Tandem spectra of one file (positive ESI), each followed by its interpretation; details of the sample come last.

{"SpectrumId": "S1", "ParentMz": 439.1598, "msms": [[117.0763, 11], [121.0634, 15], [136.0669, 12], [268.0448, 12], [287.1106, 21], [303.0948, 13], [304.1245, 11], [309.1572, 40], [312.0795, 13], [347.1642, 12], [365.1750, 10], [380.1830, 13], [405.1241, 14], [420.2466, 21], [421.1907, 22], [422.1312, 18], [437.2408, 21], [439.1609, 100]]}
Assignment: Precursor loses NH3 to 422.1312. Elutes at 602 s.

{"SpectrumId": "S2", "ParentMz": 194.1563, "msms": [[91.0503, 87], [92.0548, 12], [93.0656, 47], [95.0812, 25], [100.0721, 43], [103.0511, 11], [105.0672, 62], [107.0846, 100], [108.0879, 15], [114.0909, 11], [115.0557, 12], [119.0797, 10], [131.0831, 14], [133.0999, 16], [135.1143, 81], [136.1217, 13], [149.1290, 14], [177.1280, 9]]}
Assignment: Tentative composition C12H20NO+. This ion alone may not settle the call. Some main peaks are unassigned, so the spectrum may be mixed. Elutes at 607 s.

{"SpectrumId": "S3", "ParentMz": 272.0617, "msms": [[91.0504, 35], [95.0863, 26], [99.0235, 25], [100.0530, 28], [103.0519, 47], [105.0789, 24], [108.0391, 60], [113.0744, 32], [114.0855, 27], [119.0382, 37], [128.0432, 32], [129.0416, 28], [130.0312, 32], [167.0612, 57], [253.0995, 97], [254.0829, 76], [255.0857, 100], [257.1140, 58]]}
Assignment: Small ions: 95.0863 C7H11+. Elutes at 605 s.

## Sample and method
Organism or sample type: Bacteria (unidentified marine isolate)
Acquired on: micrOTOF-Q II
This injection: material: bacterial culture extract; method: C18 reverse phase, ESI positive, micrOTOF-Q II; insecticidal activity class: C; medium: A1 liquid medium; extract: ethyl acetate
Dataset: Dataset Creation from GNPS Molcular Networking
Keywords: Marine, Bacteria
MassIVE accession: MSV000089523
